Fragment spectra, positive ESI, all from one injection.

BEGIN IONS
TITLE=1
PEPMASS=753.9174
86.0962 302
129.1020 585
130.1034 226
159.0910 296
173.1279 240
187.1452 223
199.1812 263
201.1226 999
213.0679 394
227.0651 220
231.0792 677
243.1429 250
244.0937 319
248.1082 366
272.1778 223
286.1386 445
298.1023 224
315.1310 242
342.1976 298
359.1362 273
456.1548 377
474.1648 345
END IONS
Fragments with one fitting formula: 173.1279 C8H17N2O2+, 159.0910 C10H11N2+, 129.1020 C6H13N2O+, 86.0962 C5H12N+. Commonly read as 159.0910 (tryptophan immonium), 86.0962 (leucine or isoleucine immonium), though other structures fit. Elutes at 5.8 min.

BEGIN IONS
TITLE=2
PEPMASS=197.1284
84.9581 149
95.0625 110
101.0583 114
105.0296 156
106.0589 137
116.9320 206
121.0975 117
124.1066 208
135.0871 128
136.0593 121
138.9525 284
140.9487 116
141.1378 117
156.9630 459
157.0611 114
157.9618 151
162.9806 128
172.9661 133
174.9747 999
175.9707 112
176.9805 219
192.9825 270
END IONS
Ion formula probably C10H17N2O2+. Much of the strong signal is not assigned to this ion. Elutes at 3.7 min.

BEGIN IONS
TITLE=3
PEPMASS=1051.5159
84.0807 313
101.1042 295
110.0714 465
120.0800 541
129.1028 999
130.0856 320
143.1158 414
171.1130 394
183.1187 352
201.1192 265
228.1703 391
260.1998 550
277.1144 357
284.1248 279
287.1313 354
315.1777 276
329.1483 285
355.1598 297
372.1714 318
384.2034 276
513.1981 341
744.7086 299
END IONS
Fragments with one fitting formula: 171.1130 C8H15N2O2+, 130.0856 C6H12NO2+, 110.0714 C5H8N3+, 84.0807 C5H10N+. Commonly read as 110.0714 (histidine immonium), 84.0807 (lysine or pipecolate immonium), though other structures fit. Elutes at 5.1 min.

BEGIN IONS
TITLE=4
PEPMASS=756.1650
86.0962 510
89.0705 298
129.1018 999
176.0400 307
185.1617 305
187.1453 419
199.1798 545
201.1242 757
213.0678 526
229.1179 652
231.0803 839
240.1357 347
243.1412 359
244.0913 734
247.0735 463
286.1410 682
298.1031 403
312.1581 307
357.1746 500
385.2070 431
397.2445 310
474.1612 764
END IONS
Fragments with one fitting formula: 129.1018 C6H13N2O+, 89.0705 C3H9N2O+, 86.0962 C5H12N+. Commonly read as 86.0962 (leucine or isoleucine immonium), though other structures fit. Elutes at 5.7 min.

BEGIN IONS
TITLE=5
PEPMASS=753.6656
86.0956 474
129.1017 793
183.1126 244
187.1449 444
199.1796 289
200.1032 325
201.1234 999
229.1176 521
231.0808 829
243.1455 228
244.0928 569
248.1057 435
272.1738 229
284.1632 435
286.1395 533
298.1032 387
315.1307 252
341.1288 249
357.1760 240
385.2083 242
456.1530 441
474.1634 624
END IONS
Fragments with one fitting formula: 129.1017 C6H13N2O+. Elutes at 6.0 min.

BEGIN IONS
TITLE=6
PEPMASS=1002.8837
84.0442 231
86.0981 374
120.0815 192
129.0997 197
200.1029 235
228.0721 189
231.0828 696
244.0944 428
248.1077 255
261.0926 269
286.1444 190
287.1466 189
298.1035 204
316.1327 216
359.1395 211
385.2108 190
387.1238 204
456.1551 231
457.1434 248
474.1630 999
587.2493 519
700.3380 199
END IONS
Fragments with one fitting formula: 84.0442 C4H6NO+. Commonly read as 84.0442 (glutamate or glutamine fragment), though other structures fit. Elutes at 6.0 min.

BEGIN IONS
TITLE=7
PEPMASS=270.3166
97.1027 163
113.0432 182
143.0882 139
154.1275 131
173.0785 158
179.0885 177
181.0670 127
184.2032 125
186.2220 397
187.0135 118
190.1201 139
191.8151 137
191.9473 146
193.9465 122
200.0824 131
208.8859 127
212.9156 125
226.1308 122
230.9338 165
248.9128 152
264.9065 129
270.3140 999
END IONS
Ion formula probably C18H40N+. This scan alone may not settle the call. Much of the strong signal is not assigned to this ion. Elutes at 6.1 min.

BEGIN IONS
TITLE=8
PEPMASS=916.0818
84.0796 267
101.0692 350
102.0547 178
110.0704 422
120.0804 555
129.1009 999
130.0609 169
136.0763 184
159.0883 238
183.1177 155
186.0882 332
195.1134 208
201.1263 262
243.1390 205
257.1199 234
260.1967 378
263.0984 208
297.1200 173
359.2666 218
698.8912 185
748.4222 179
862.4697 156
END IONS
Fragments with one fitting formula: 120.0804 C8H10N+, 102.0547 C4H8NO2+. Commonly read as 120.0804 (phenylalanine immonium), though other structures fit. Elutes at 5.6 min.

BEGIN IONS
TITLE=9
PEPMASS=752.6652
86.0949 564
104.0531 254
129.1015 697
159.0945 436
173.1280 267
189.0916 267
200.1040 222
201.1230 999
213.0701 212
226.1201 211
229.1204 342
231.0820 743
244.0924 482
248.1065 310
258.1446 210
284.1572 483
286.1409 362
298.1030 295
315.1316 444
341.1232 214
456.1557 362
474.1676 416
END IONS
Fragments with one fitting formula: 173.1280 C8H17N2O2+, 129.1015 C6H13N2O+. Elutes at 5.5 min.

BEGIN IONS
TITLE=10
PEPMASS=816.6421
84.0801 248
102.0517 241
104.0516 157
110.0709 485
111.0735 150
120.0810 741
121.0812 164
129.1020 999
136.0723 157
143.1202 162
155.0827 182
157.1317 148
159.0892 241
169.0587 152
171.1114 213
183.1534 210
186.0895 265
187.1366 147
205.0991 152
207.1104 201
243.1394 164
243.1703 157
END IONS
Fragments with one fitting formula: 129.1020 C6H13N2O+, 120.0810 C8H10N+, 110.0709 C5H8N3+, 84.0801 C5H10N+. Commonly read as 120.0810 (phenylalanine immonium), 110.0709 (histidine immonium), 84.0801 (lysine or pipecolate immonium), though other structures fit. Elutes at 5.5 min.

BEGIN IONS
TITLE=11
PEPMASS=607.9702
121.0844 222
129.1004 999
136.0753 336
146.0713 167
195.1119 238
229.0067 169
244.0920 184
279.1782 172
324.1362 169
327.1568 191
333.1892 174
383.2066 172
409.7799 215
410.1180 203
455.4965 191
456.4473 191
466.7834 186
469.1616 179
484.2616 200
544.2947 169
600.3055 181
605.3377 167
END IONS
Fragments with one fitting formula: 146.0713 C8H8N3+, 136.0753 C8H10NO+. Commonly read as 136.0753 (tyrosine immonium), though other structures fit. Elutes at 4.1 min.

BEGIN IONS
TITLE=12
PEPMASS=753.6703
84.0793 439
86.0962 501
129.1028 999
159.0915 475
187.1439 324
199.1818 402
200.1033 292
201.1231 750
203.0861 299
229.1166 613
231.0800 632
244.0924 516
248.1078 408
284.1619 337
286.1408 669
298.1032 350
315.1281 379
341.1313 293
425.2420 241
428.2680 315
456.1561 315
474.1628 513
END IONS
Fragments with one fitting formula: 159.0915 C10H11N2+, 86.0962 C5H12N+. Commonly read as 159.0915 (tryptophan immonium), 86.0962 (leucine or isoleucine immonium), though other structures fit. Elutes at 5.6 min.

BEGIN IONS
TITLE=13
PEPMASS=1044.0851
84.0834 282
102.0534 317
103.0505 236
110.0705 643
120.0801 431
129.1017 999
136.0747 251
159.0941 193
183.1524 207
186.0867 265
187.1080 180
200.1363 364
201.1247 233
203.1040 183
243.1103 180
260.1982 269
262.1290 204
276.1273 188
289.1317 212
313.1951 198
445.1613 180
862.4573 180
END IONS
Fragments with one fitting formula: 129.1017 C6H13N2O+, 120.0801 C8H10N+, 103.0505 C3H7N2O2+. Commonly read as 120.0801 (phenylalanine immonium), though other structures fit. Elutes at 5.9 min.

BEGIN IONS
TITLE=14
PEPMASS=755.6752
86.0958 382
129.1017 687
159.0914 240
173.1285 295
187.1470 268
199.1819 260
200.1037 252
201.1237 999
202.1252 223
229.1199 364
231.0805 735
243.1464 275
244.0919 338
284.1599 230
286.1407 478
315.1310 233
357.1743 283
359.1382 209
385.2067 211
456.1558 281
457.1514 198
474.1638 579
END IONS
Fragments with one fitting formula: 173.1285 C8H17N2O2+, 159.0914 C10H11N2+, 129.1017 C6H13N2O+, 86.0958 C5H12N+. Commonly read as 159.0914 (tryptophan immonium), 86.0958 (leucine or isoleucine immonium), though other structures fit. Elutes at 6.0 min.

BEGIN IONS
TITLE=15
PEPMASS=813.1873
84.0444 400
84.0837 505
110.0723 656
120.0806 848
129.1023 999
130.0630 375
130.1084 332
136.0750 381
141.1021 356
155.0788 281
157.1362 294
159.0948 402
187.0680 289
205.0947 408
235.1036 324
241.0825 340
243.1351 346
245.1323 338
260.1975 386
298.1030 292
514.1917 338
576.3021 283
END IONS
Fragments with one fitting formula: 141.1021 C7H13N2O+, 136.0750 C8H10NO+, 129.1023 C6H13N2O+, 120.0806 C8H10N+, 84.0444 C4H6NO+. Commonly read as 136.0750 (tyrosine immonium), 120.0806 (phenylalanine immonium), 84.0444 (glutamate or glutamine fragment), though other structures fit. Elutes at 5.8 min.

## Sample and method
Instrument: maXis
Run type: blank
Method: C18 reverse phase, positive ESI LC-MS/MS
Keywords: Metabolomics
Accession: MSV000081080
